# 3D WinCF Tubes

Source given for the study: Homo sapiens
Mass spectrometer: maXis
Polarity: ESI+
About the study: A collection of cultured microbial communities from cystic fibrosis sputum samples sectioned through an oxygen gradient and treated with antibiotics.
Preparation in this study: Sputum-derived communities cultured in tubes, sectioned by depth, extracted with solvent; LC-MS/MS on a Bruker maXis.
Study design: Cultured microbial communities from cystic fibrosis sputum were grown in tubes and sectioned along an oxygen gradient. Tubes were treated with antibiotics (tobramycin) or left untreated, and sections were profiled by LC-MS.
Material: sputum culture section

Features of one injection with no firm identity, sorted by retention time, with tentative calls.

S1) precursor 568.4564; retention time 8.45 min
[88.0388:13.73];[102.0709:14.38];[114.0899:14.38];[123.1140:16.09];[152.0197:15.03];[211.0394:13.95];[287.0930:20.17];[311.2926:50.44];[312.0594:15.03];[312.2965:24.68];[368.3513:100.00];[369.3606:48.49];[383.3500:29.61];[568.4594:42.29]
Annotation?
Ion formula probably C33H62NO6+.

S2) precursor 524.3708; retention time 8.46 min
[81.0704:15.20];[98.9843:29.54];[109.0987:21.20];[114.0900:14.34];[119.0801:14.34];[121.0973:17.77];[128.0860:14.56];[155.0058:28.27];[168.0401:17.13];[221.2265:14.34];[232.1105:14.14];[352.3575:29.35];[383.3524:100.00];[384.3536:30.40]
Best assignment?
Ion formula probably C26H55NO7P+. Class: Glycerophospholipids.
Annotated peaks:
- 81.0704 C6H9+
- 98.9843 H4O4P+
- 114.0900 C6H12NO+
- 168.0401 C4H11NO4P+
- 221.2265 C16H29+
- 352.3575 C23H46NO+
- 383.3524 C24H47O3+

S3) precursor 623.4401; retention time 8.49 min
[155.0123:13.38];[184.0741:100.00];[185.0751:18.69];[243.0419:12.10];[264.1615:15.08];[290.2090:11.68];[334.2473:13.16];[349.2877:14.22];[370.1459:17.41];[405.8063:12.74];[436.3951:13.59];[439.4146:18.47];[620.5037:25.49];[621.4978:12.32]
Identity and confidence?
A weak lead: PC 23:1, C31H60NO8P, [M+NH4]+. A better scan would help confirm this.
Annotated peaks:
- 290.2090 C18H28NO2+
- 334.2473 C17H37NO3P+
- 349.2877 C19H42O3P+

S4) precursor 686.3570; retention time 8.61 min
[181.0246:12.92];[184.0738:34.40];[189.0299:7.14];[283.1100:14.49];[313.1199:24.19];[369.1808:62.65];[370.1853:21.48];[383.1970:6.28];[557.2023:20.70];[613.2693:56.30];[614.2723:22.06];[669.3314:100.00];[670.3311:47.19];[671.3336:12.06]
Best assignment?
Ion formula probably C34H58NO9P2+.
Annotated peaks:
- 181.0246 C5H10O5P+
- 189.0299 C7H10O4P+
- 383.1970 C20H32O5P+
- 557.2023 C26H39O9P2+
- 613.2693 C30H47O9P2+ (loss of C4H11N)
- 669.3314 C34H55O9P2+ (loss of NH3)

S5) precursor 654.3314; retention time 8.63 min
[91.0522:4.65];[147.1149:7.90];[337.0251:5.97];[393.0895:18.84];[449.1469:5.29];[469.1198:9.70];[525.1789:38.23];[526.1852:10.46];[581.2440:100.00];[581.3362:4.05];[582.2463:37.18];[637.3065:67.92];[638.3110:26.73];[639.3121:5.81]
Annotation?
Ion formula probably C33H54NO8P2+. This spectrum alone may not be enough to confirm it.
Annotated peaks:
- 147.1149 C11H15+
- 449.1469 C19H31O8P2+
- 469.1198 C21H27O8P2+
- 525.1789 C25H35O8P2+
- 581.2440 C29H43O8P2+ (loss of C4H11N)
- 637.3065 C33H51O8P2+ (loss of NH3)
Structure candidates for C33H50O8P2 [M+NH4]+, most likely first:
- CC(C)(C)c1ccc(OP2(=O)OCC3(CO2)COP(=O)(Oc2ccc(C(C)(C)C)cc2C(C)(C)C)OC3)c(C(C)(C)C)c1, p=30%
- none of these, p=70%

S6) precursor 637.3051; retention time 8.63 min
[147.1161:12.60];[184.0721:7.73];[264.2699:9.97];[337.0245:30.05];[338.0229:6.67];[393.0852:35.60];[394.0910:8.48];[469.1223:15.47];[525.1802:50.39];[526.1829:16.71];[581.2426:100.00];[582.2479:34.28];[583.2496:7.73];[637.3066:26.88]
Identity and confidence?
Ion formula probably C33H51O8P2+.
Annotated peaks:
- 147.1161 C11H15+
- 393.0852 C15H23O8P2+
- 525.1802 C25H35O8P2+
- 581.2426 C29H43O8P2+ (loss of C4H8)
- 637.3066 C33H51O8P2+ (precursor)
Structure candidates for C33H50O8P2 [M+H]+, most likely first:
- CC(C)(C)c1ccc(OP2(=O)OCC3(CO2)COP(=O)(Oc2ccc(C(C)(C)C)cc2C(C)(C)C)OC3)c(C(C)(C)C)c1, p=47%
- none of these, p=53%

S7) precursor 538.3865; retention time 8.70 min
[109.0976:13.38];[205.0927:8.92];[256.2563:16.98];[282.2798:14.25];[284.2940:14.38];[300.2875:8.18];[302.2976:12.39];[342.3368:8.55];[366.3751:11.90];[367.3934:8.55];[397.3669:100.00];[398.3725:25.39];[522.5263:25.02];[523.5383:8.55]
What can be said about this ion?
Ion formula probably C27H57NO7P+. Class: Glycerophospholipids.
Annotated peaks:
- 282.2798 C18H36NO+
- 284.2940 C18H38NO+
- 300.2875 C18H38NO2+
- 342.3368 C21H44NO2+
- 367.3934 C25H51O+
- 397.3669 C25H49O3+

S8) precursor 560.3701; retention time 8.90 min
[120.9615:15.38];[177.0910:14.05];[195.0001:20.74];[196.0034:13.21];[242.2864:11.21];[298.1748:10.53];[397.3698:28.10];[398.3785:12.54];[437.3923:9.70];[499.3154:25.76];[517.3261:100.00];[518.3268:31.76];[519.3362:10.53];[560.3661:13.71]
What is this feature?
A weak lead: LPE 22:0, C27H56NO7P, [M+Na]+.
Annotated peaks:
- 177.0910 C11H13O2+
- 397.3698 C25H49O3+
- 437.3923 C26H54NaO3+
- 499.3154 C25H49NaO6P+ (loss of C2H7NO)
- 517.3261 C25H51NaO7P+ (loss of C2H5N)
- 519.3362 C25H53NaO7P+ (loss of C2H3N)
- 560.3661 C27H56NNaO7P+ (precursor)

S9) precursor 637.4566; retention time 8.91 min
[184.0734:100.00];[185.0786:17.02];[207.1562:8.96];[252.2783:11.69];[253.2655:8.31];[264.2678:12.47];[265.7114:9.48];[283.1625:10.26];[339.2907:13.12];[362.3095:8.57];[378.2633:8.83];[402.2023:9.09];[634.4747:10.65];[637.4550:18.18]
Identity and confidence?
A weak lead: PC 24:1, C32H62NO8P, [M+NH4]+. A better scan would help confirm this.
Annotated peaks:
- 264.2678 C18H34N+
- 637.4550 C32H66N2O8P+ (precursor)

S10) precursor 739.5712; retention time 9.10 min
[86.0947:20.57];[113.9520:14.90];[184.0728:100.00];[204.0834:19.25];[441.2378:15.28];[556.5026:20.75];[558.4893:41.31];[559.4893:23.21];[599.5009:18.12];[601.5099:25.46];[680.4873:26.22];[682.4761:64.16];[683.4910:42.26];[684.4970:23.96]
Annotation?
Ion formula probably C42H80N2O6P+. A better scan would help confirm this.

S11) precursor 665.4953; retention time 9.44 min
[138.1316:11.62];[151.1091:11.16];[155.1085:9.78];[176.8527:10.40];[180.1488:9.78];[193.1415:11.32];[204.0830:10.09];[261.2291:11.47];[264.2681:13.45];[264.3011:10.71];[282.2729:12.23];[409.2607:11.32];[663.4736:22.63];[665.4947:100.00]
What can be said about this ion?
Ion formula probably C35H71NO8P+. The selected precursor is its M+1 isotope peak.

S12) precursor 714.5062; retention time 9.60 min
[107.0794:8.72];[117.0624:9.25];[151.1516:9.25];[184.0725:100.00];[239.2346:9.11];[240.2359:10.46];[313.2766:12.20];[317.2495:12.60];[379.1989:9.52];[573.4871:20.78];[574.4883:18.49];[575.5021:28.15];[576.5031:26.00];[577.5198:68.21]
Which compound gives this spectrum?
Ion formula probably C39H73NO8P+. Class: Glycerophospholipids.
Annotated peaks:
- 239.2346 C16H31O+
- 573.4871 C37H65O4+
- 575.5021 C37H67O4+
- 577.5198 C37H69O4+

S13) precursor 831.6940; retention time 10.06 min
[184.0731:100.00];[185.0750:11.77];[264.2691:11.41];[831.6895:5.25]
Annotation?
C47H96N2O7P+; most likely C47H95N2O7P as [M+H]+. No structure assigned. Class: Glycerophospholipids.
Annotated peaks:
- 264.2691 C18H34N+
- 831.6895 C47H96N2O7P+ (precursor)

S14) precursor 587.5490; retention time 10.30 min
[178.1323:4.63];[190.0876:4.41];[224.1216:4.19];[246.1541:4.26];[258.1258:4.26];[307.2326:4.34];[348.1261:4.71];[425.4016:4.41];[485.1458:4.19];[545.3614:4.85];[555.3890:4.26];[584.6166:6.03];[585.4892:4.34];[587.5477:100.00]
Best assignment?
Ion formula probably C36H72N2NaO2+. Another ion of the same compound would help confirm this.

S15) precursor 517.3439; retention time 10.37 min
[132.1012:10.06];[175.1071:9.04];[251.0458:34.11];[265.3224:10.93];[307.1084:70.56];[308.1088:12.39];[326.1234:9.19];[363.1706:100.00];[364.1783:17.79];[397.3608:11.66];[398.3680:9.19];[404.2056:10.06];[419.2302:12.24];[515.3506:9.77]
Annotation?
C31H50O4P+; most likely C31H49O4P as [M+H]+. No structure assigned. Class: Organic phosphoric acids and derivatives. A better scan would help confirm this.
Annotated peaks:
- 251.0458 C12H12O4P+
- 307.1084 C16H20O4P+
- 363.1706 C20H28O4P+
- 419.2302 C24H36O4P+ (loss of C7H14)
Structure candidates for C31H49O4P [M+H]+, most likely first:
- CC(C)OP(=O)(Oc1ccc(C(C)(C)C)cc1C(C)(C)C)Oc1ccc(C(C)(C)C)cc1C(C)(C)C (in silico), p=13%
- CCCOP(=O)(Oc1ccc(C(C)(C)C)cc1C(C)(C)C)Oc1ccc(C(C)(C)C)cc1C(C)(C)C (in silico), p=6%
- none of these, p=81%

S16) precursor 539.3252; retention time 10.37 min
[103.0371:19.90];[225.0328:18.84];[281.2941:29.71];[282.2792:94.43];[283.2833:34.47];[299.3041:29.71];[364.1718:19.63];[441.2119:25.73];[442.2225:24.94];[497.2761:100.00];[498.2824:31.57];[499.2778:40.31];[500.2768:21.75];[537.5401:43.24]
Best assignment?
Ion formula probably C31H49NaO4P+. Another ion of the same compound would help confirm this. Some main peaks are unassigned, so the spectrum may be mixed.

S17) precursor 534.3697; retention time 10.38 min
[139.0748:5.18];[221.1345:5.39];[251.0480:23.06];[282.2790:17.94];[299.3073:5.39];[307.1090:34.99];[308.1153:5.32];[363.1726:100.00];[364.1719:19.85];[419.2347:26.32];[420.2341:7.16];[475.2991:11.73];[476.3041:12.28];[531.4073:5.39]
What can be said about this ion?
Ion formula probably C31H53NO4P+.
Annotated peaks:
- 282.2790 C18H36NO+
- 307.1090 C16H20O4P+
- 363.1726 C20H28O4P+
- 419.2347 C24H36O4P+
- 475.2991 C28H44O4P+ (loss of C3H9N)
Structure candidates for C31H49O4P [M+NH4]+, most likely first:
- CC(C)OP(=O)(Oc1ccc(C(C)(C)C)cc1C(C)(C)C)Oc1ccc(C(C)(C)C)cc1C(C)(C)C (in silico), p=9%
- CCCOP(=O)(Oc1ccc(C(C)(C)C)cc1C(C)(C)C)Oc1ccc(C(C)(C)C)cc1C(C)(C)C (in silico), p=7%
- none of these, p=84%

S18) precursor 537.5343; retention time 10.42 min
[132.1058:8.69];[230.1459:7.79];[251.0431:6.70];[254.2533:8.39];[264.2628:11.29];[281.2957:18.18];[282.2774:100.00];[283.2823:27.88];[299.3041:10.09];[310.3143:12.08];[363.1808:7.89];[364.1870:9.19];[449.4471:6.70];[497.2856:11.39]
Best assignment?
Ion formula probably C34H69N2O2+.
Annotated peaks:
- 281.2957 C18H37N2+
- 282.2774 C18H36NO+
- 299.3041 C18H39N2O+
- 449.4471 C29H57N2O+ (loss of C5H12O)
Structure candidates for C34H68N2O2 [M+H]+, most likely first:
- N-[2-(hexadecanoylamino)ethyl]hexadecanamide, CCCCCCCCCCCCCCCC(=O)NCCNC(=O)CCCCCCCCCCCCCCC, p=20%
- 2-hexyl-N-[2-(2-hexyldecanoylamino)ethyl]decanamide, CCCCCCCCC(CCCCCC)C(=O)NCCNC(=O)C(CCCCCC)CCCCCCCC, p=3%
- none of these, p=77%

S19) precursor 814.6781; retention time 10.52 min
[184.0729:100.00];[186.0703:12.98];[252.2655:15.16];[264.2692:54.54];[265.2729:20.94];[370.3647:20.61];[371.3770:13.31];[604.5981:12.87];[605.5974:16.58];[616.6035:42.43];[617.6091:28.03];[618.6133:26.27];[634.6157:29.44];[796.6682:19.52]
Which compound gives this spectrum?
Mass differences fit H2O to 796.6682, C6H12O6 to 634.6157.

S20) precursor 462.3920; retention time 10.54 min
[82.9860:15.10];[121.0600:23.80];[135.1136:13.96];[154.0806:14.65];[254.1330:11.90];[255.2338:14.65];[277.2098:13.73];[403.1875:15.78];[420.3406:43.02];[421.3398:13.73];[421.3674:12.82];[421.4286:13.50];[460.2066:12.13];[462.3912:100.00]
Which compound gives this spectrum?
Ion formula C27H53NNaO3+; adduct and structure open. Another ion of the same compound would help confirm this.

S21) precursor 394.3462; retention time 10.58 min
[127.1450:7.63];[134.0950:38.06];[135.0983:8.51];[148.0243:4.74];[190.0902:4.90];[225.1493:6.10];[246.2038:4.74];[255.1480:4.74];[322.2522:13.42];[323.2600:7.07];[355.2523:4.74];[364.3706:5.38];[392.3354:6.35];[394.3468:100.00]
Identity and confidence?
Tentatively DODPA, CC(C)(C)CC(C)(C)c1ccc(Nc2ccc(C(C)(C)CC(C)(C)C)cc2)cc1 or a related isomer (C28H43N, [M+H]+).

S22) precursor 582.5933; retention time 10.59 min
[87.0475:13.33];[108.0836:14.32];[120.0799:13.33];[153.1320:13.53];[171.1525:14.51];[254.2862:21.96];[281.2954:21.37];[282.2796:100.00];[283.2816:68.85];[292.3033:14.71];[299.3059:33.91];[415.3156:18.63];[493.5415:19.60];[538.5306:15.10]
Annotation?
Ion formula C36H76N3O2+; adduct and structure open. Another ion of the same compound would help confirm this. Some main peaks are unassigned, so the spectrum may be mixed.

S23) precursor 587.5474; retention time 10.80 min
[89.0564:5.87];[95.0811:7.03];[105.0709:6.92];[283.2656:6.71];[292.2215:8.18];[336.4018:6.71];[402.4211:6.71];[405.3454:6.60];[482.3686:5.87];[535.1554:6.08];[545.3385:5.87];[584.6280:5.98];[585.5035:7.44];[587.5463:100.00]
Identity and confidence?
Ion formula probably C36H72N2NaO2+. Another ion of the same compound would help confirm this.

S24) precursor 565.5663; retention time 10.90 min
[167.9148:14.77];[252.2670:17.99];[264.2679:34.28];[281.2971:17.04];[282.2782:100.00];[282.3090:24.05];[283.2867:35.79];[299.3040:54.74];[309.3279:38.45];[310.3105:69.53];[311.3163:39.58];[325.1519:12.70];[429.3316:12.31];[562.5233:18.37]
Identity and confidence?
Ion formula probably C36H73N2O2+.
Annotated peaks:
- 252.2670 C17H34N+
- 264.2679 C18H34N+
- 282.2782 C18H36NO+
- 299.3040 C18H39N2O+
- 309.3279 C20H41N2+
- 310.3105 C20H40NO+
Structure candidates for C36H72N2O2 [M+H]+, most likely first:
- N-[2-(hexadecanoylamino)ethyl]octadecanamide, CCCCCCCCCCCCCCCCCC(=O)NCCNC(=O)CCCCCCCCCCCCCCC, p=29%
- N-[4-(hexadecanoylamino)butyl]hexadecanamide, CCCCCCCCCCCCCCCC(=O)NCCCCNC(=O)CCCCCCCCCCCCCCC, p=3%
- none of these, p=68%

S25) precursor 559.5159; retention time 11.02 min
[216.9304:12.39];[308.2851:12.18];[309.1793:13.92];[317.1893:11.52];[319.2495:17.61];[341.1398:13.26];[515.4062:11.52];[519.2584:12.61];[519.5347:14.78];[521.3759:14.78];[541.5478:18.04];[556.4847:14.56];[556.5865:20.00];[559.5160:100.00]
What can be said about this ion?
Ion formula probably C34H68N2NaO2+. Another ion of the same compound would help confirm this. Some main peaks are unassigned, so the spectrum may be mixed.

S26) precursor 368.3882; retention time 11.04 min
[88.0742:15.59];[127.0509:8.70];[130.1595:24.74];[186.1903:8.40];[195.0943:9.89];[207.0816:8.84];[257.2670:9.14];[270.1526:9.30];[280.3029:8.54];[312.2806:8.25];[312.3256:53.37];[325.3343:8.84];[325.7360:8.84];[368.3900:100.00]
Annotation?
C24H50NO+; most likely C24H49NO as [M+H]+. No structure assigned.

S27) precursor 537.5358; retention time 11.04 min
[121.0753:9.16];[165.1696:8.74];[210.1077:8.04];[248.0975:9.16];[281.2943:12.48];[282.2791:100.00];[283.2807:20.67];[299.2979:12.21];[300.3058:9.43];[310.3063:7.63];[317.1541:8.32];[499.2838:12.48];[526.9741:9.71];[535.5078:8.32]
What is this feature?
Ion formula probably C34H69N2O2+.
Annotated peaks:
- 121.0753 C7H9N2+
- 281.2943 C18H37N2+
- 282.2791 C18H36NO+
Structure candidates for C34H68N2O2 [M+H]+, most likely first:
- N-[2-(hexadecanoylamino)ethyl]hexadecanamide, CCCCCCCCCCCCCCCC(=O)NCCNC(=O)CCCCCCCCCCCCCCC, p=20%
- 2-hexyl-N-[2-(2-hexyldecanoylamino)ethyl]decanamide, CCCCCCCCC(CCCCCC)C(=O)NCCNC(=O)C(CCCCCC)CCCCCCCC, p=3%
- none of these, p=77%

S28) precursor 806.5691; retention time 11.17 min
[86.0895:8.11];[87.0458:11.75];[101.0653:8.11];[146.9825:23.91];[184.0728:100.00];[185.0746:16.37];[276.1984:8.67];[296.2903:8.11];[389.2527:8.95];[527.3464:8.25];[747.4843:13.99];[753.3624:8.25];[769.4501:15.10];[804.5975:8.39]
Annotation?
Probably PC 38:6, C46H80NO8P, as [M+H]+.
Annotated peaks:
- 146.9825 C4H4O4P+
- 527.3464 C29H52O6P+

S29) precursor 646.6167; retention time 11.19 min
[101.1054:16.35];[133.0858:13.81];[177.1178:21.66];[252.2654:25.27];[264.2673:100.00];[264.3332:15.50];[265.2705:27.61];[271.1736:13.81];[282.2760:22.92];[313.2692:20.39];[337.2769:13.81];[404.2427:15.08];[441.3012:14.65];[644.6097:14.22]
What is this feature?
Ion formula probably C42H80NO3+. A better scan would help confirm this. Some main peaks are unassigned, so the spectrum may be mixed.
